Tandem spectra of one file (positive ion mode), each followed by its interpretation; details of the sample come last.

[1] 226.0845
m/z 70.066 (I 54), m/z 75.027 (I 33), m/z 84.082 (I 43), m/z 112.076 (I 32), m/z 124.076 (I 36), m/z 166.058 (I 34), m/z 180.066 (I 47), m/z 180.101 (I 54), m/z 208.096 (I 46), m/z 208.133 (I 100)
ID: Low-mass fragments fit 84.082 C5H10N+, 70.066 C4H8N+. Eluted at 130 s.

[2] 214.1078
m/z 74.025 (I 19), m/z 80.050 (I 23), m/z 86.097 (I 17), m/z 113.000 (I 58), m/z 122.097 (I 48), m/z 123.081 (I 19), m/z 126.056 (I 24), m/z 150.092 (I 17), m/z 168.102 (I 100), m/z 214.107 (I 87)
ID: Precursor loses CH2O2 to 168.102, CH2O2 + H2O to 150.092. Low-mass fragments fit 122.097 C8H12N+, 86.097 C5H12N+, 80.050 C5H6N+, 74.025 C2H4NO2+. Eluted at 131 s.

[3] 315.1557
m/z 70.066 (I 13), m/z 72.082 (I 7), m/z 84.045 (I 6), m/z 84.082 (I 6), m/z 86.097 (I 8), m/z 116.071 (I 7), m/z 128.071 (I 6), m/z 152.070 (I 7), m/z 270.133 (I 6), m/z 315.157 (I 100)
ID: Precursor loses CH3NO to 270.133. Ranked ion formulas (unconfirmed): C14H23N2O6+ (85% of fragment height). Top candidate: [M+H]+ of C14H22N2O6. Under C14H23N2O6+: main product ions: 128.071 C6H10NO2+, 116.071 C5H10NO2+, 86.097 C5H12N+, 84.082 C5H10N+, 84.045 C4H6NO+, 72.082 C4H10N+, 70.066 C4H8N+. Eluted at 131 s.

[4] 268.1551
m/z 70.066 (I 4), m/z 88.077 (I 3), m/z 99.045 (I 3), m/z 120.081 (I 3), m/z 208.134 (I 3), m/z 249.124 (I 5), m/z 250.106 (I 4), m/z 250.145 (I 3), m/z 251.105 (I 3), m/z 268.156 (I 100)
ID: The ion is C14H22NO4+. A better scan would help confirm this. (p = 0.95). Eluted at 132 s.
Peaks: 70.066 C4H8N+; 88.077 C4H10NO+; 99.045 C5H7O2+; 120.081 C8H10N+; 208.134 C12H18NO2+; 250.145 C14H20NO3+; 268.156 precursor

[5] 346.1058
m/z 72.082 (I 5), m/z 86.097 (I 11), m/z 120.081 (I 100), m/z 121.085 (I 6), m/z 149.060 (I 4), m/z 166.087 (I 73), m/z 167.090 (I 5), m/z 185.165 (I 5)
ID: Low-mass fragments fit 120.081 C8H10N+, 86.097 C5H12N+, 72.082 C4H10N+. Ranked ion formulas (unconfirmed): C16H16N3O6+ (92% of fragment height). Eluted at 134 s.

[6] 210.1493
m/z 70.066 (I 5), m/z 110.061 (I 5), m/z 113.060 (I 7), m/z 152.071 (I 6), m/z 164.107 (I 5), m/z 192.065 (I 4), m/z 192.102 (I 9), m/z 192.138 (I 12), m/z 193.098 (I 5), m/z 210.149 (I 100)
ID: C12H20NO2+; most likely C12H19NO2 as [M+H]+. No structure assigned. (p = 0.78). Eluted at 136 s.
Possible structures for C12H19NO2 [M+H]+ (probability): Bamethan, CCCCNCC(O)c1ccc(O)cc1: 0.25; 2-butanoyl-3-imino-5,5-dimethylcyclohexan-1-one, CCCC(=O)C1C(=N)CC(C)(C)CC1=O: 0.04; something else: 0.71
Peaks: 70.066 C4H8N+; 110.061 C6H8NO+; 113.060 C6H9O2+; 152.071 C8H10NO2+; 164.107 C10H14NO+; 192.138 C12H18NO+; 210.149 precursor

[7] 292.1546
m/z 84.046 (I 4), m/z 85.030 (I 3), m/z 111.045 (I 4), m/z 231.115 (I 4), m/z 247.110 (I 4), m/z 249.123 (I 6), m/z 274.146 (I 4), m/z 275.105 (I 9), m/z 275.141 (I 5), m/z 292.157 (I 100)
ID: The ion is C16H22NO4+. A better scan would help confirm this. (p = 0.95). Eluted at 133 s.
Possible structures for C16H21NO4 [M+H]+ (probability): O=C1CC2CC3C(=O)C4(O)N5CCCC13C4(C2)C(O)CC5: 0.16; O=C1C=C2C(O)(CCCN3CCC4=CCC(O)CC423)CO1: 0.06; something else: 0.78
Peaks: 84.046 C4H6NO+; 85.030 C4H5O2+; 111.045 C6H7O2+; 274.146 C16H20NO3+; 292.157 precursor

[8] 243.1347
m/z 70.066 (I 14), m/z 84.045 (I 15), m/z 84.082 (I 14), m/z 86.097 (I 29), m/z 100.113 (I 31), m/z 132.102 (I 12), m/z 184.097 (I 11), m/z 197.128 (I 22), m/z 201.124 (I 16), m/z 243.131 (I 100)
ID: Precursor loses C2H2O to 201.124, CH2O2 to 197.128. Low-mass fragments fit 100.113 C6H14N+, 86.097 C5H12N+, 84.082 C5H10N+, 84.045 C4H6NO+, 70.066 C4H8N+. Eluted at 138 s.

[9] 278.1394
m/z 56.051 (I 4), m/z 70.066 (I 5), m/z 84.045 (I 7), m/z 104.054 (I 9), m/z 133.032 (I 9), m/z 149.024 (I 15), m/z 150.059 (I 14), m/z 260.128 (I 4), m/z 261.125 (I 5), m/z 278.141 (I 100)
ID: Tentative composition C15H20NO4+. (p = 0.88). Eluted at 136 s.
Peaks: 56.051 C3H6N+; 70.066 C4H8N+; 84.045 C4H6NO+; 149.024 C8H5O3+; 260.128 C15H18NO3+; 278.141 precursor

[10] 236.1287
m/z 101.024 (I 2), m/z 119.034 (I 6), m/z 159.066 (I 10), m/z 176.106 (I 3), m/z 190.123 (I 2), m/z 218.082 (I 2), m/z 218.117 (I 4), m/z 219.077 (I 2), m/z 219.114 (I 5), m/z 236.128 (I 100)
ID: Tentative composition C13H18NO3+. A better scan would help confirm this. Eluted at 134 s.

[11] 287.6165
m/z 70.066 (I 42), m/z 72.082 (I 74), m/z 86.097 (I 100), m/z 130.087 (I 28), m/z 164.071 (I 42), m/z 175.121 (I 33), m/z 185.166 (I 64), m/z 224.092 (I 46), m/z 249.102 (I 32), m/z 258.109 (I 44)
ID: Low-mass fragments fit 86.097 C5H12N+, 72.082 C4H10N+, 70.066 C4H8N+. Eluted at 141 s.

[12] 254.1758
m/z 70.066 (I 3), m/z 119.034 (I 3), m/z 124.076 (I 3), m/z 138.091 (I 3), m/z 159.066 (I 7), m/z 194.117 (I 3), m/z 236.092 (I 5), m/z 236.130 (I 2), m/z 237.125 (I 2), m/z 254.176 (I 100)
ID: Tentative composition C14H24NO3+. (p = 0.66). Eluted at 140 s.
Peaks: 70.066 C4H8N+; 124.076 C7H10NO+; 138.091 C8H12NO+; 254.176 precursor

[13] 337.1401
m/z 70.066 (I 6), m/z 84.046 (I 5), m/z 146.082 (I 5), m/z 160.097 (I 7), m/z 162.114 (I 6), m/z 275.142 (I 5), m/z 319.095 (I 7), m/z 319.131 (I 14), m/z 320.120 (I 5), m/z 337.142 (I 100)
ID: C16H21N2O6+; most likely C16H20N2O6 as [M+H]+. No structure assigned. (p = 0.81). Eluted at 139 s.
Possible structures for C16H20N2O6 [M+H]+ (probability): CCOC(=O)c1cccc(NC(=O)NC2COC3C(O)COC23)c1: 0.10; CCOC(=O)c1cccc(NC(=O)OC2COC3C(N)COC23)c1: 0.06; COC(=O)COC1COC2C(NC(=O)Nc3ccccc3)COC12: 0.04; something else: 0.80
Peaks: 70.066 C4H8N+; 84.046 C4H6NO+; 146.082 C6H12NO3+; 160.097 C7H14NO3+; 162.114 C7H16NO3+; 275.142 C15H19N2O3+; 319.131 C16H19N2O5+; 337.142 precursor

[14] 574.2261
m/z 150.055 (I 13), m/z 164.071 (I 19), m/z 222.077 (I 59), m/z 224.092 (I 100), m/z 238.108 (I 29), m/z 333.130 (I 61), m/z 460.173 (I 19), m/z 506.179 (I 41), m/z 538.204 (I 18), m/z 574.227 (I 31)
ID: [2M+NH4]+ of C10H18N2O5S; best candidate, uncertain: gamma-Glutamylmethionine, CSCCC(NC(=O)CCC(N)C(=O)O)C(=O)O. Another ion of the same compound would help confirm this. (p = 0.54). Eluted at 139 s.
Peaks: 150.055 C8H8NO2+; 164.071 C9H10NO2+; 222.077 C11H12NO4+; 224.092 C11H14NO4+; 506.179 C19H32N5O7S2+; 538.204 C20H36N5O8S2+; 574.227 precursor

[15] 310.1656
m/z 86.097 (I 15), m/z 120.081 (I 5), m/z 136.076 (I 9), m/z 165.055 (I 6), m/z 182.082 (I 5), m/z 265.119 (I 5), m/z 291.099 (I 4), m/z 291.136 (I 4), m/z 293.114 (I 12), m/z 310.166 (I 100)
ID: Tentative composition C16H24NO5+. (p = 0.88). Eluted at 136 s.
Peaks: 86.097 C5H12N+; 120.081 C8H10N+; 136.076 C8H10NO+; 165.055 C9H9O3+; 182.082 C9H12NO3+; 310.166 precursor

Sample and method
Source given for the study: environmental samples
Run details: extract: PPL solid-phase extraction; material: algae extract 45% in marine DOM; method: laboratory 12
Title: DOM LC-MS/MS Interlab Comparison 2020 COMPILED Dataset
